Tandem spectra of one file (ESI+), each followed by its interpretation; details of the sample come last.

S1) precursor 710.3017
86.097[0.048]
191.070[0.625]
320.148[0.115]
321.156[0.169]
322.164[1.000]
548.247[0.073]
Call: Tentative formulas, best first: C34H48NO15+ 0.68. The first would be C34H44O15 as [M+NH4]+. Assuming C34H48NO15+: assigned ions: 322.164 C17H24NO5+, 320.148 C17H22NO5+, 191.070 C11H11O3+. tR 4.2 min.

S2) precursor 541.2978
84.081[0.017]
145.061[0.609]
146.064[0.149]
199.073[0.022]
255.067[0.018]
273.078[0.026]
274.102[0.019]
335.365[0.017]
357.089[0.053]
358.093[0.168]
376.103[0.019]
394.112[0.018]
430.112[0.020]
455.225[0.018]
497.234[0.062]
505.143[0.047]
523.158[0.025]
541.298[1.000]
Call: Tentative composition C26H46NaO10+. This scan alone may not settle the call. tR 4.5 min.

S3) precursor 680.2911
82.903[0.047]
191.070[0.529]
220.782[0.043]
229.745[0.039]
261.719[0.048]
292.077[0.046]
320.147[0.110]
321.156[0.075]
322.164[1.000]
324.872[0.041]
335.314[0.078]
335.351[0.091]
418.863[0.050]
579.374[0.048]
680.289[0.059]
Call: Tentative formulas, best first: C33H46NO14+ 0.33. tR 4.2 min.

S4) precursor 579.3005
85.029[0.138] C4H5O2+
119.085[0.133] C9H11+
125.096[0.245] C8H13O+
127.112[0.356] C8H15O+
133.102[0.150] C10H13+
143.106[0.562] C8H15O2+
145.049[0.105] C6H9O4+
145.101[0.313] C11H13+
167.070[1.000] C9H11O3+
181.049[0.203] C9H9O4+
191.179[0.111] C14H23+
201.164[0.459] C15H21+
219.174[0.635] C15H23O+
233.080[0.216] C13H13O4+
235.097[0.105] C13H15O4+
237.185[0.227] C15H25O2+
387.143[0.587]
417.153[0.369]
Call: Likely formula C27H46O13 ([M+H]+, ion C27H47O13+). Confidence 0.84. tR 4.3 min.

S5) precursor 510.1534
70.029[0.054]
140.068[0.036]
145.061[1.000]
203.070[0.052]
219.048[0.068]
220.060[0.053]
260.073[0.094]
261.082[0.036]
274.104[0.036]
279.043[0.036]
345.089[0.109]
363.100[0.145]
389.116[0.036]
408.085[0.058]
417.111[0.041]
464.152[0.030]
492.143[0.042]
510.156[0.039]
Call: Tentative formulas, best first: C23H21FN7O6+ 0.82; C22H28N3O9S+ 0.17. The first would be C23H20FN7O6 as [M+H]+. Assuming C23H21FN7O6+: main product ions: 492.143 C23H19FN7O5+, 417.111 C21H14FN6O3+, 203.070 C12H11O3+, 145.061 C5H9N2O3+, 70.029 C3H4NO+. tR 4.7 min.

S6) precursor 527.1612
54.900[0.021]
139.144[0.022]
159.028[1.000] C4H8NaO5+
244.860[0.022]
275.074[0.574] C9H16NaO8+
275.109[0.192] C10H20NaO7+
335.376[0.053]
335.415[0.068]
444.392[0.022]
464.672[0.025]
Call: Tentative composition C18H32NaO16+. This scan alone may not settle the call. Confidence 0.84. tR 2.3 min.

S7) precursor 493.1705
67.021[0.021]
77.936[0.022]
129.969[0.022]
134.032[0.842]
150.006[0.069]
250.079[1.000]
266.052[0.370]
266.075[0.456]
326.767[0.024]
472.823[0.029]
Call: Tentative composition C24H29O11+. Another ion of the same compound would help confirm this. tR 1.9 min.

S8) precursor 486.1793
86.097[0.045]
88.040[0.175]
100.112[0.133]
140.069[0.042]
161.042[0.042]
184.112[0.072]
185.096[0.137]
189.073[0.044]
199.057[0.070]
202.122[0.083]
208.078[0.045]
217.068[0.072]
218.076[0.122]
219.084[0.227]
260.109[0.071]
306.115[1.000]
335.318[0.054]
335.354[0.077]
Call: Tentative composition C18H32NO14+. This scan alone may not settle the call. tR 4.3 min.

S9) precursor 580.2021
60.071[0.022]
77.063[0.021]
97.029[1.000] C5H5O2+
105.034[0.049] C7H5O+
136.075[0.148] C8H10NO+
165.054[0.337] C9H9O3+
182.081[0.751] C9H12NO3+
224.092[0.142] C11H14NO4+
237.074[0.026]
260.089[0.022]
278.101[0.034]
335.304[0.046]
335.349[0.070]
344.133[0.038]
400.873[0.025]
417.984[0.024]
418.148[0.045] C21H24NO8+ (loss of C6H10O5)
Call: Tentative composition C27H34NO13+. Confidence 0.54. tR 3.7 min.

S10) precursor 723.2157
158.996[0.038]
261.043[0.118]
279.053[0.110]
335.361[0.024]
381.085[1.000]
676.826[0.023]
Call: Tentative composition C33H39O18+. This scan alone may not settle the call. tR 4.3 min.

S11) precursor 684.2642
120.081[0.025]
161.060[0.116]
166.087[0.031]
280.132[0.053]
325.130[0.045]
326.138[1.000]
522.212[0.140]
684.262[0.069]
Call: Losses from the precursor: C6H10O5 to 522.212. Tentative formulas, best first: C35H42NO13+ 0.36. tR 4.1 min.

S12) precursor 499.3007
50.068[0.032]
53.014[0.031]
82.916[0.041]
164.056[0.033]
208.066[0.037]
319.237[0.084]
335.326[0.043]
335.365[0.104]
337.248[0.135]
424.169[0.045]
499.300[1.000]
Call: Losses from the precursor: C6H10O5 to 337.248, C6H12O6 to 319.237. Small ions: 53.014 C2HN2+. tR 3.6 min.

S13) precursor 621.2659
86.060[0.104] C4H8NO+
113.071[0.042] C5H9N2O+
161.059[0.291] C10H9O2+
163.075[0.032]
176.070[0.068] C10H10NO2+
178.086[0.182] C10H12NO2+
191.069[0.023]
193.085[0.022]
232.133[0.090] C14H18NO2+
233.136[0.064]
244.096[0.049] C14H14NO3+
246.112[0.081] C14H16NO3+
262.145[0.210] C15H20NO3+
263.139[1.000] C14H19N2O3+
411.191[0.031]
459.212[0.148] C24H31N2O7+ (loss of C6H10O5)
621.265[0.616] precursor
Call: Tentative composition C30H41N2O12+. Another ion of the same compound would help confirm this. Confidence 0.66. tR 1.9 min.

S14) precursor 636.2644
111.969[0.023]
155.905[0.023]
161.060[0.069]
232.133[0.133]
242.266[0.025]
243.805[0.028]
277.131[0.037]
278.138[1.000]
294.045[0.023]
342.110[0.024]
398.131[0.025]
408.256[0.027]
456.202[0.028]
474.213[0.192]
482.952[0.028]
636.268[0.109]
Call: Losses from the precursor: C6H10O5 to 474.213. Tentative formulas, best first: C31H42NO13+ 0.58. The first would be C31H38O13 as [M+NH4]+. Assuming C31H42NO13+: assigned ions: 474.213 C25H32NO8+, 278.138 C15H20NO4+, 232.133 C14H18NO2+, 161.060 C10H9O2+. tR 3.6 min.

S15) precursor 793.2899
71.050[0.267] C4H7O+
85.029[0.224] C4H5O2+
101.060[0.234] C5H9O2+
111.044[0.321] C6H7O2+
123.044[0.269] C7H7O2+
137.060[0.242] C8H9O2+
139.038[0.288] C7H7O3+
189.090[0.226] C12H13O2+
217.085[0.766] C13H13O3+
235.096[1.000] C13H15O4+
321.111[0.199] C20H17O4+
323.127[0.187] C20H19O4+
351.121[0.333]
369.133[0.193] C21H21O6+
379.137[0.273]
433.165[0.549] C26H25O6+
451.175[0.345] C26H27O7+
613.227[0.176] C32H37O12+ (loss of C6H12O6)
Call: Tentative composition C38H49O18+. Confidence 0.54. tR 5.2 min.

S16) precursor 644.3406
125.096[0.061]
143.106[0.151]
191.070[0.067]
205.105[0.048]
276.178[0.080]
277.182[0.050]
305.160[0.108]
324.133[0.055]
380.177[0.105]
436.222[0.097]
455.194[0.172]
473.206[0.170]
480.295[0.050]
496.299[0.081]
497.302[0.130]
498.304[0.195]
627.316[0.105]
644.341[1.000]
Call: Losses from the precursor: NH3 to 627.316. tR 4.7 min.

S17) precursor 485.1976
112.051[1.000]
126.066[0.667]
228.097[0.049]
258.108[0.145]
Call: Small ions: 126.066 C5H8N3O+, 112.051 C4H6N3O+. tR 1.9 min.

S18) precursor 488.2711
72.081[0.362] C4H10N+
86.097[1.000] C5H12N+
102.055[0.033]
147.076[0.378] C5H11N2O3+
185.164[0.035]
211.107[0.568] C10H15N2O3+
213.160[0.021]
229.118[0.375] C10H17N2O4+
243.133[0.072]
260.160[0.190] C11H22N3O4+
314.206[0.117] C15H28N3O4+ (loss of C6H10N2O4)
342.202[0.111] C16H28N3O5+ (loss of C5H10N2O3)
Call: Tentative composition C21H38N5O8+. Confidence 0.59. tR 4.2 min.

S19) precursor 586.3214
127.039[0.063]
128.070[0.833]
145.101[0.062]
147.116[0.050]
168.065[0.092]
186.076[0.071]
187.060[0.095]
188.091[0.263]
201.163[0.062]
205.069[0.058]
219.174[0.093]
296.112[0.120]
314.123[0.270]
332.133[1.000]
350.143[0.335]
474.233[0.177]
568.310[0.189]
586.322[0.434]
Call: Losses from the precursor: H2O to 568.310. Tentative formulas, best first: C29H48NO11+ 0.90. Assuming C29H48NO11+: assigned ions: 568.310 C29H46NO10+, 474.233 C22H36NO10+, 350.143 C14H24NO9+, 332.133 C14H22NO8+, 314.123 C14H20NO7+, 296.112 C14H18NO6+, 219.174 C15H23O+, 188.091 C8H14NO4+, 187.060 C8H11O5+, 186.076 C8H12NO4+, 168.065 C8H10NO3+, 147.116 C11H15+, 145.101 C11H13+, 128.070 C6H10NO2+, 127.039 C6H7O3+. tR 4.6 min.

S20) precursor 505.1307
96.879[0.034]
145.048[0.032]
182.213[0.046]
234.085[0.048]
239.068[0.163] C13H12NaO3+
239.201[0.044]
245.063[0.058] C8H14NaO7+
289.053[1.000] C9H14NaO9+
422.434[0.043]
454.992[0.039]
459.193[0.036]
505.133[0.250] precursor
Call: Tentative composition C22H26NaO12+. Confidence 0.59. tR 4.6 min.

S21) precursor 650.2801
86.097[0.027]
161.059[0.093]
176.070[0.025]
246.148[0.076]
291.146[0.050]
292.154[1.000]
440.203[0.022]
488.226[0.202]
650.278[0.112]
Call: Losses from the precursor: C6H10O5 to 488.226. Tentative formulas, best first: C32H44NO13+ 0.54. Assuming C32H44NO13+: assigned ions: 488.226 C26H34NO8+, 292.154 C16H22NO4+, 291.146 C13H23O7+, 246.148 C15H20NO2+, 161.059 C10H9O2+. tR 3.9 min.

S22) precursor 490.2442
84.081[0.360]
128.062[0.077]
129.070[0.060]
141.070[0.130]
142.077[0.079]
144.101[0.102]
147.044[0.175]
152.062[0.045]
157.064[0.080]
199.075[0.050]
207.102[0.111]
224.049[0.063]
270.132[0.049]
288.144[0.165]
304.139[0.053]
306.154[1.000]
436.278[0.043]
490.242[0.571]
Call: Tentative formulas, best first: C26H36NO8+ 0.79. Assuming C26H36NO8+: main product ions: 306.154 C13H24NO7+, 304.139 C13H22NO7+, 288.144 C13H22NO6+, 270.132 C13H20NO5+, 207.102 C12H15O3+, 199.075 C13H11O2+, 157.064 C11H9O+, 147.044 C9H7O2+, 141.070 C11H9+, 129.070 C10H9+. tR 5.0 min.

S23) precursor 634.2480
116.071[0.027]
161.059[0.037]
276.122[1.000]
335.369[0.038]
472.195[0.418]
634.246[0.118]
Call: Losses from the precursor: C6H10O5 to 472.195. Tentative formulas, best first: C31H40NO13+ 0.51; C29H41NNaO13+ 0.15; C24H45NO16P+ 0.15. Assuming C31H40NO13+: assigned ions: 472.195 C25H30NO8+, 276.122 C15H18NO4+. tR 3.0 min.

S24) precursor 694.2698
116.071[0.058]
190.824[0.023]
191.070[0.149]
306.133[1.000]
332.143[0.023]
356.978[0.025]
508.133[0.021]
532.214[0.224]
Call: Tentative formulas, best first: C33H44NO15+ 0.54. Assuming C33H44NO15+: fragments: 306.133 C16H20NO5+, 191.070 C11H11O3+. tR 3.5 min.

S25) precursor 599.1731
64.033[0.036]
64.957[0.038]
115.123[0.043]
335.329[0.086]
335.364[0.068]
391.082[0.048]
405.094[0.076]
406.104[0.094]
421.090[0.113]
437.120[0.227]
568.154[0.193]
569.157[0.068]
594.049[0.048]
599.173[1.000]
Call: Losses from the precursor: C6H10O5 to 437.120. Small ions: 115.123 C6H15N2+. tR 4.2 min.

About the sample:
Species: Chamaemelum nobile
Instrument: Orbitrap Fusion
Setting: botanical garden, adult live plants
Material: flower
Study: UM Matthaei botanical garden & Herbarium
